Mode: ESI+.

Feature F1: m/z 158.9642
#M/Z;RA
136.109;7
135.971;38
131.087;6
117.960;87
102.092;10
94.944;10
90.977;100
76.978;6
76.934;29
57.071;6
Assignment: Likely inorganic or metal-containing ion. (p = 0.80). Observed at 8.0 min.

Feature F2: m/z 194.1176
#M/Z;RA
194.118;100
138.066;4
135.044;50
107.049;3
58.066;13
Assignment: [M]+ of C11H16NO2; best candidate, uncertain: (4-carboxyphenyl)methyl-trimethylazanium, C[N+](C)(C)Cc1ccc(C(=O)O)cc1. (p = 0.57). Observed at 8.0 min.
Structure candidates for C11H16NO2 [M]+, most likely first: 0.57 (4-carboxyphenyl)methyl-trimethylazanium, C[N+](C)(C)Cc1ccc(C(=O)O)cc1; 0.06 (3-carboxyphenyl)methyl-trimethylazanium, C[N+](C)(C)Cc1cccc(C(=O)O)c1; 0.37 other
Peak assignments: 194.118 C11H16NO2+ precursor; 135.044 C8H7O2+ (loss of C3H9N); 107.049 C7H7O+ (loss of C4H9NO); 58.066 C3H8N+

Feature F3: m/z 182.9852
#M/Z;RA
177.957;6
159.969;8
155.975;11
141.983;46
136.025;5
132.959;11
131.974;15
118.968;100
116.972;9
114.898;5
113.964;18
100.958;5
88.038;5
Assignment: Likely inorganic or metal-containing ion. (p = 0.80). Observed at 8.1 min.

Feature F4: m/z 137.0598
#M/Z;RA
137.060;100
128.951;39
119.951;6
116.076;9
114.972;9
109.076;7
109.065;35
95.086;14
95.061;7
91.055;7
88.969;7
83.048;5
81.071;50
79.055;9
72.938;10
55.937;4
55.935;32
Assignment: The ion is C8H9O2+. Observed at 8.2 min.

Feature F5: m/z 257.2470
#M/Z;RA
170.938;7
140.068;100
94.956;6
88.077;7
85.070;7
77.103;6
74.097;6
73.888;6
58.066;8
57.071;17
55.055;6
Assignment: The ion is C16H33O2+. This scan alone may not settle the call. Some main peaks are unassigned, so the spectrum may be mixed. Observed at 8.2 min.

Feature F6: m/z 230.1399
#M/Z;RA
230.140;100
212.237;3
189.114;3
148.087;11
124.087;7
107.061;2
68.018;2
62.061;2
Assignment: Best ion formula, uncertain: C12H16N5+. (p = 0.78). Observed at 8.2 min.
Peak assignments: 230.140 C12H16N5+ precursor; 189.114 C10H13N4+ (loss of C2H3N); 148.087 C8H10N3+ (loss of C4H6N2); 124.087 C6H10N3+; 107.061 C6H7N2+

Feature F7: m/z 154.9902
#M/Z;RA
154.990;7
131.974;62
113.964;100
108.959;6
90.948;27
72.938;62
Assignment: Likely inorganic or metal-containing ion. (p = 0.80). Observed at 8.2 min.

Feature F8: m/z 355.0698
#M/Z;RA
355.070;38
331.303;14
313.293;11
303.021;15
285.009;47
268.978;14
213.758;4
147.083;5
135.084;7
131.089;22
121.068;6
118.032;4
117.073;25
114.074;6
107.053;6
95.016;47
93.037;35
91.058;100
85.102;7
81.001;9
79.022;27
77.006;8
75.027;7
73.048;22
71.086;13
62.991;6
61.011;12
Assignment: Likely siloxane background ion. This scan alone may not settle the call. (p = 0.93). Observed at 8.2 min.

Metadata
Organism: Rattus norvegicus
Instrument: Q Exactive
Method: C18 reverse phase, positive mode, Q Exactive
Time: time point 4
Material: feces
Latitude and longitude as deposited: 42.06 N, 87.67 W
Strain: Sprague Dawley
Sleep: sleep deprivation
Treatment: control diet
Extract: methanol-water methanol-water (1:1)
Data set: ONR Primary - Stool and Plasma
